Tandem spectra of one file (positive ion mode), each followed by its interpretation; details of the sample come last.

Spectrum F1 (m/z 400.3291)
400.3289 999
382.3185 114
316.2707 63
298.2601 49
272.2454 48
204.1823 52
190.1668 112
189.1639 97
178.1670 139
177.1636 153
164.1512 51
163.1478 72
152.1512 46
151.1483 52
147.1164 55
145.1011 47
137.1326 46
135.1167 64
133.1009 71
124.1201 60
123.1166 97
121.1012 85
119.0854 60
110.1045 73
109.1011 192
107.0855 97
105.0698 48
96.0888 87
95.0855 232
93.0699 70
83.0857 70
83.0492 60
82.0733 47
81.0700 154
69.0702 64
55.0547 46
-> Composition C27H43O2+; not identified further. The selected precursor is its M+1 isotope peak. (p = 0.94). It comes off at 7.9 min.

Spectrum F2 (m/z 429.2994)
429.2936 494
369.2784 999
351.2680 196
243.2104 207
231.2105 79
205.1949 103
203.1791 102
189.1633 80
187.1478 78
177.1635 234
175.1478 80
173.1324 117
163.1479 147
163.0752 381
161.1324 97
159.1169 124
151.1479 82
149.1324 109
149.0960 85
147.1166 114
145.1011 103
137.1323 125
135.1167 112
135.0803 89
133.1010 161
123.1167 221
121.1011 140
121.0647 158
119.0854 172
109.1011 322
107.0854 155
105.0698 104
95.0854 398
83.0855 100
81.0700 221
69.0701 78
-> Ion formula probably C27H41O4+. A better scan would help confirm this. (p = 0.88). It comes off at 7.8 min.
Annotated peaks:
69.0701 = C5H9+
81.0700 = C6H9+
83.0855 = C6H11+
95.0854 = C7H11+
105.0698 = C8H9+
107.0854 = C8H11+
109.1011 = C8H13+
119.0854 = C9H11+
121.0647 = C8H9O+
135.0803 = C9H11O+
137.1323 = C10H17+
145.1011 = C11H13+
147.1166 = C11H15+
149.0960 = C10H13O+
149.1324 = C11H17+
151.1479 = C11H19+
159.1169 = C12H15+
161.1324 = C12H17+
163.0752 = C10H11O2+
163.1479 = C12H19+
173.1324 = C13H17+
175.1478 = C13H19+
177.1635 = C13H21+
187.1478 = C14H19+
189.1633 = C14H21+
203.1791 = C15H23+
205.1949 = C15H25+
231.2105 = C17H27+ (C10H14O4 lost)
243.2104 = C18H27+ (C9H14O4 lost)
351.2680 = C25H35O+ (C2H6O3 lost)
369.2784 = C25H37O2+ (C2H4O2 lost)

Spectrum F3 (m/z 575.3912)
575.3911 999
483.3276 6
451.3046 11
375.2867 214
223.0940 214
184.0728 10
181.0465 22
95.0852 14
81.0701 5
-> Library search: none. Tentative formulas, best first: C32H56NaO7+ (score 0.58, explains 100%). Top candidate: [M+Na]+ of C32H56O7. If C32H56NaO7+: fragment formulas: 451.3046 C26H43O6+, 375.2867 C22H40NaO3+, 223.0940 C10H16NaO4+, 181.0465 C7H10NaO4+, 95.0852 C7H11+. It comes off at 8.0 min.

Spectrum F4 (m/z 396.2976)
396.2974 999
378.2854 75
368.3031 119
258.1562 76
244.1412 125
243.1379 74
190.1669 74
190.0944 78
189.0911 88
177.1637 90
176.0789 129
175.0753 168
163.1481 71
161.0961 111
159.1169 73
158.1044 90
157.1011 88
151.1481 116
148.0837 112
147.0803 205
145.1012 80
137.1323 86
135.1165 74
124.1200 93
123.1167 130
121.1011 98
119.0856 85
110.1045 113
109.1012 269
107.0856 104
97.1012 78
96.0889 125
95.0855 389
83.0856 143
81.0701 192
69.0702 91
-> Ion formula probably C27H39O2+. The selected precursor is its M+1 isotope peak. (p = 0.79). It comes off at 7.8 min.

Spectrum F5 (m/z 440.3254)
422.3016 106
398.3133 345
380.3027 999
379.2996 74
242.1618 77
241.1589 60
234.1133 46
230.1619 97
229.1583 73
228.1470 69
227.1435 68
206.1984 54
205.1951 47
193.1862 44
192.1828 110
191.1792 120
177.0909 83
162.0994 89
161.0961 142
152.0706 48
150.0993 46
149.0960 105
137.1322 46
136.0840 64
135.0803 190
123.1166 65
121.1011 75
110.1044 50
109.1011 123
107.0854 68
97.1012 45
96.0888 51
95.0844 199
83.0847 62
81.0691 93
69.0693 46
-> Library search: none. Formula: undetermined. Small ions: 149.0960 C10H13O+, 135.0803 C9H11O+, 109.1011 C8H13+, 107.0854 C8H11+. It comes off at 7.9 min.

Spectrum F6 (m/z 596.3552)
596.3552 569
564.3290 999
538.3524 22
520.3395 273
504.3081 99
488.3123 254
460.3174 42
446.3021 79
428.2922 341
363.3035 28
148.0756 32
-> Ion C33H51NNaO7+, likely [M+Na]+ of C33H51NO7; structure open. (p = 0.81). It comes off at 7.8 min.
Annotated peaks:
428.2922 = C28H39NNaO+ (C5H12O6 lost)
446.3021 = C28H41NNaO2+ (C5H10O5 lost)
460.3174 = C29H43NNaO2+ (C4H8O5 lost)
488.3123 = C30H43NNaO3+ (C3H8O4 lost)
504.3081 = C30H43NNaO4+ (C3H8O3 lost)
520.3395 = C31H47NNaO4+ (C2H4O3 lost)
564.3290 = C32H47NNaO6+ (CH4O lost)
596.3552 = C33H51NNaO7+ (precursor)

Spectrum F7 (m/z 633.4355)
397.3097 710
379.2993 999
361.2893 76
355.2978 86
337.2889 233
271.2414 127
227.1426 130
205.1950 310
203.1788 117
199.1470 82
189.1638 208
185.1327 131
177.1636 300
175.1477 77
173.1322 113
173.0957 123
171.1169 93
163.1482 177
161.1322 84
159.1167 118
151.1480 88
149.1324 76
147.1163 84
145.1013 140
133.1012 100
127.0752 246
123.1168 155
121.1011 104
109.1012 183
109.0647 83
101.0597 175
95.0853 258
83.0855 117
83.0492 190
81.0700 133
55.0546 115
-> Ion C37H61O8+, likely [M+H]+ of C37H60O8; structure open. (p = 0.84). It comes off at 8.0 min.
Annotated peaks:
55.0546 = C4H7+
81.0700 = C6H9+
83.0492 = C5H7O+
83.0855 = C6H11+
95.0853 = C7H11+
101.0597 = C5H9O2+
109.0647 = C7H9O+
109.1012 = C8H13+
127.0752 = C7H11O2+
145.1013 = C11H13+
147.1163 = C11H15+
149.1324 = C11H17+
151.1480 = C11H19+
159.1167 = C12H15+
161.1322 = C12H17+
163.1482 = C12H19+
171.1169 = C13H15+
173.0957 = C12H13O+
173.1322 = C13H17+
175.1477 = C13H19+
177.1636 = C13H21+
185.1327 = C14H17+
189.1638 = C14H21+
199.1470 = C15H19+
203.1788 = C15H23+
205.1950 = C15H25+
227.1426 = C16H19O+
271.2414 = C20H31+
337.2889 = C25H37+
379.2993 = C27H39O+
397.3097 = C27H41O2+

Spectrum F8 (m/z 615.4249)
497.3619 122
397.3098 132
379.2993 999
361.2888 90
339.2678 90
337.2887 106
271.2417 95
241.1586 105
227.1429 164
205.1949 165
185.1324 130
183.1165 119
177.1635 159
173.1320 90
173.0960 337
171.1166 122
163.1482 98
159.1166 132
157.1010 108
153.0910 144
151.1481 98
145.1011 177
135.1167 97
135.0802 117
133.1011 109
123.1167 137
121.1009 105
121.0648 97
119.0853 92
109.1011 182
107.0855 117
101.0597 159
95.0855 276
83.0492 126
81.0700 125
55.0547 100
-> Ion C37H59O7+, likely [M+H]+ of C37H58O7; structure open. Class: Prenol lipids. (p = 0.81). It comes off at 7.9 min.
Annotated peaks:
55.0547 = C4H7+
81.0700 = C6H9+
83.0492 = C5H7O+
95.0855 = C7H11+
101.0597 = C5H9O2+
107.0855 = C8H11+
109.1011 = C8H13+
119.0853 = C9H11+
121.0648 = C8H9O+
135.0802 = C9H11O+
145.1011 = C11H13+
151.1481 = C11H19+
153.0910 = C9H13O2+
157.1010 = C12H13+
159.1166 = C12H15+
163.1482 = C12H19+
171.1166 = C13H15+
173.0960 = C12H13O+
173.1320 = C13H17+
177.1635 = C13H21+
183.1165 = C14H15+
185.1324 = C14H17+
205.1949 = C15H25+
227.1429 = C16H19O+
241.1586 = C17H21O+
271.2417 = C20H31+
337.2887 = C25H37+
339.2678 = C24H35O+
361.2888 = C27H37+
379.2993 = C27H39O+
397.3098 = C27H41O2+
497.3619 = C32H49O4+ (C5H10O3 lost)

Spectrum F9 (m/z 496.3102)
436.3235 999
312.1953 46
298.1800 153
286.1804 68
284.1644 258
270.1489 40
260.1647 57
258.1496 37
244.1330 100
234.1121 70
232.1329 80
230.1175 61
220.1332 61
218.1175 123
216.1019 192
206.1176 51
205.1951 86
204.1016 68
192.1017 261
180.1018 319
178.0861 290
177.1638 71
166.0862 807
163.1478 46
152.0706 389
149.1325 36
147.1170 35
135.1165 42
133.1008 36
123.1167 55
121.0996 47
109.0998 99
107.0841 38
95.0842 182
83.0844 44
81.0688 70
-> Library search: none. Tentative formulas, best first: C27H46NO5S+ (score 0.09, explains 78%). Small ions: 152.0706 C8H10NO2+. It comes off at 7.9 min.

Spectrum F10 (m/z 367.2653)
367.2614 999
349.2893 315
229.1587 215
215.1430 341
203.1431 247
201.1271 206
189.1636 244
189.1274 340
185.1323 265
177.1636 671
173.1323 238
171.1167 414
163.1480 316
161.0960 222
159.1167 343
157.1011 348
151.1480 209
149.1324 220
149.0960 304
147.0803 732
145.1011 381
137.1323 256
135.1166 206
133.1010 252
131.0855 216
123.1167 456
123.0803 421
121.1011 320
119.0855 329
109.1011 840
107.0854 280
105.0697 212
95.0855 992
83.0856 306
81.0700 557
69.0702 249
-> Ion formula probably C25H35O2+. (p = 0.60). It comes off at 7.8 min.
Annotated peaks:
69.0702 = C5H9+
81.0700 = C6H9+
83.0856 = C6H11+
95.0855 = C7H11+
105.0697 = C8H9+
107.0854 = C8H11+
109.1011 = C8H13+
119.0855 = C9H11+
123.0803 = C8H11O+
131.0855 = C10H11+
137.1323 = C10H17+
145.1011 = C11H13+
147.0803 = C10H11O+
149.0960 = C10H13O+
149.1324 = C11H17+
151.1480 = C11H19+
157.1011 = C12H13+
159.1167 = C12H15+
161.0960 = C11H13O+
163.1480 = C12H19+
171.1167 = C13H15+ (C12H20O2 lost)
173.1323 = C13H17+ (C12H18O2 lost)
177.1636 = C13H21+ (C12H14O2 lost)
185.1323 = C14H17+ (C11H18O2 lost)
189.1274 = C13H17O+ (C12H18O lost)
189.1636 = C14H21+ (C11H14O2 lost)
201.1271 = C14H17O+ (C11H18O lost)
203.1431 = C14H19O+ (C11H16O lost)
215.1430 = C15H19O+ (C10H16O lost)
229.1587 = C16H21O+ (C9H14O lost)
367.2614 = C25H35O2+ (precursor)

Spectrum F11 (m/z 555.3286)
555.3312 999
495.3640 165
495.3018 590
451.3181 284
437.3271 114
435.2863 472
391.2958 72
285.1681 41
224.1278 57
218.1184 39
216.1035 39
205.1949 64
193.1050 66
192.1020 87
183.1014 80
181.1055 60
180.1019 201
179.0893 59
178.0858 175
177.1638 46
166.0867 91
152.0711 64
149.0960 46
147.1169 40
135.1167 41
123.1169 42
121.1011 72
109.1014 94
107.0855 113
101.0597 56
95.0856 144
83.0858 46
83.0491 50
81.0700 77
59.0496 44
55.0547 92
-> Ion formula probably C31H48NaO7+. (p = 0.84). It comes off at 7.8 min.
Annotated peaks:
55.0547 = C4H7+
59.0496 = C3H7O+
81.0700 = C6H9+
83.0491 = C5H7O+
83.0858 = C6H11+
95.0856 = C7H11+
101.0597 = C5H9O2+
107.0855 = C8H11+
109.1014 = C8H13+
147.1169 = C11H15+
149.0960 = C10H13O+
177.1638 = C13H21+
183.1014 = C10H15O3+
205.1949 = C15H25+
391.2958 = C26H40NaO+ (C5H8O6 lost)
435.2863 = C27H40NaO3+ (C4H8O4 lost)
437.3271 = C26H45O5+ (C5H3NaO2 lost)
451.3181 = C28H44NaO3+ (C3H4O4 lost)
555.3312 = C31H48NaO7+ (precursor)

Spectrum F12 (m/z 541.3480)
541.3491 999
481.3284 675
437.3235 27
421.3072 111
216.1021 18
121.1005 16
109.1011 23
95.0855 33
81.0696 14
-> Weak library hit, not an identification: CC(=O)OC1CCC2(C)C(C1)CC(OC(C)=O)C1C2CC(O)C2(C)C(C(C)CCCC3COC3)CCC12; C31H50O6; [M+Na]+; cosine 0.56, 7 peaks. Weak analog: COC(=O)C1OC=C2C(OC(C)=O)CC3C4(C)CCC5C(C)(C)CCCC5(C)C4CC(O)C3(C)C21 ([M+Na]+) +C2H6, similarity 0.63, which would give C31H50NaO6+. Tentative formulas, best first: C28H49N2O8+ (score 0.42, explains 81%). It comes off at 8.0 min.

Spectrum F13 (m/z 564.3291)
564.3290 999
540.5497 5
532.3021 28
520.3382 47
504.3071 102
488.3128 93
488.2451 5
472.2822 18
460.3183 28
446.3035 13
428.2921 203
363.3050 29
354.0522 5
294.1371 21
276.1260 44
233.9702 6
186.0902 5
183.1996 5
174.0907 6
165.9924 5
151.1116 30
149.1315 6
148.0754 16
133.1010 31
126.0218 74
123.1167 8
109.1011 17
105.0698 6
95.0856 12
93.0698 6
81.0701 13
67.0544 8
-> Ion formula probably C32H47NNaO6+. (p = 0.70). It comes off at 7.8 min.
Annotated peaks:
81.0701 = C6H9+
95.0856 = C7H11+
109.1011 = C8H13+
148.0754 = C9H10NO+
151.1116 = C10H15O+
363.3050 = C27H39+
428.2921 = C28H39NNaO+ (C4H8O5 lost)
460.3183 = C29H43NNaO2+ (C3H4O4 lost)
472.2822 = C29H39NNaO3+ (C3H8O3 lost)
488.3128 = C30H43NNaO3+ (C2H4O3 lost)
504.3071 = C30H43NNaO4+ (C2H4O2 lost)
520.3382 = C31H47NNaO4+ (CO2 lost)
532.3021 = C31H43NNaO5+ (CH4O lost)
564.3290 = C32H47NNaO6+ (precursor)

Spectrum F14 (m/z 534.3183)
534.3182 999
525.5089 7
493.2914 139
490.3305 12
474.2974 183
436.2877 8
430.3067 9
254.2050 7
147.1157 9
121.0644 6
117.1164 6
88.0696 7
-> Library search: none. Tentative formulas, best first: C26H49NO8P+ (score 0.74, explains 68%); C31H45NNaO5+ (score 0.11, explains 68%). Top candidate: [M+H]+ of C26H48NO8P. If C26H49NO8P+: peaks explained: 493.2914 C24H46O8P+, 490.3305 C25H49NO6P+, 474.2974 C24H45NO6P+, 430.3067 C23H45NO4P+, 147.1157 C11H15+. Mass differences fit C2H4O2 to 474.2974. It comes off at 7.9 min.

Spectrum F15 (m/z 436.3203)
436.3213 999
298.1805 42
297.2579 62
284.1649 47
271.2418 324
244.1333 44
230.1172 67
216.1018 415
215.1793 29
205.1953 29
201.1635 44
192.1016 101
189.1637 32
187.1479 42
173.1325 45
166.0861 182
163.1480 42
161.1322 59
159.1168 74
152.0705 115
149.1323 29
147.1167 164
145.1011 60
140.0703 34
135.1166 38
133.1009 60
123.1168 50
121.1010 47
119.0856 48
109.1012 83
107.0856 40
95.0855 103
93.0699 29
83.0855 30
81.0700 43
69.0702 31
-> Ion formula probably C29H42NO2+. This ion alone may not settle the call. (p = 0.81). It comes off at 7.9 min.
Annotated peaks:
69.0702 = C5H9+
81.0700 = C6H9+
83.0855 = C6H11+
93.0699 = C7H9+
95.0855 = C7H11+
107.0856 = C8H11+
109.1012 = C8H13+
119.0856 = C9H11+
140.0703 = C7H10NO2+
145.1011 = C11H13+
147.1167 = C11H15+
149.1323 = C11H17+
152.0705 = C8H10NO2+
159.1168 = C12H15+
161.1322 = C12H17+
163.1480 = C12H19+
166.0861 = C9H12NO2+
173.1325 = C13H17+
187.1479 = C14H19+
189.1637 = C14H21+
192.1016 = C11H14NO2+
201.1635 = C15H21+
205.1953 = C15H25+
215.1793 = C16H23+
216.1018 = C13H14NO2+
230.1172 = C14H16NO2+
244.1333 = C15H18NO2+ (C14H24 lost)
271.2418 = C20H31+ (C9H11NO2 lost)
284.1649 = C18H22NO2+ (C11H20 lost)
297.2579 = C22H33+ (C7H9NO2 lost)
298.1805 = C19H24NO2+ (C10H18 lost)
436.3213 = C29H42NO2+ (precursor)

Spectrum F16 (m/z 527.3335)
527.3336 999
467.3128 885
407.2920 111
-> Tentatively CCOC(=O)CCC(C)C1CCC2C3CC(OC(C)=O)C4CC(OC(C)=O)CCC4(C)C3CCC12C or a related isomer (C30H48O6, [M+Na]+). (p = 0.57). It comes off at 7.8 min.
Annotated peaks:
407.2920 = C26H40NaO2+ (C4H8O4 lost)
467.3128 = C28H44NaO4+ (C2H4O2 lost)
527.3336 = C30H48NaO6+ (precursor)
Ranked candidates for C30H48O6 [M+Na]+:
CC(=O)OCCCC(C)C1CCC2C3CC(OC(C)=O)C4CC(OC(C)=O)CCC4(C)C3CCC12C: 15%
CCOC(=O)CCC(C)C1CCC2C3CC(OC(C)=O)C4CC(OC(C)=O)CCC4(C)C3CCC12C: 12%
CCOC(=O)CCC(C)C1CCC2C3C(OC(C)=O)CC4CC(OC(C)=O)CCC4(C)C3CCC12C: 4%
not listed: 69%

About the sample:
Source given for the study: environmental samples
MS platform: Q Exactive
Study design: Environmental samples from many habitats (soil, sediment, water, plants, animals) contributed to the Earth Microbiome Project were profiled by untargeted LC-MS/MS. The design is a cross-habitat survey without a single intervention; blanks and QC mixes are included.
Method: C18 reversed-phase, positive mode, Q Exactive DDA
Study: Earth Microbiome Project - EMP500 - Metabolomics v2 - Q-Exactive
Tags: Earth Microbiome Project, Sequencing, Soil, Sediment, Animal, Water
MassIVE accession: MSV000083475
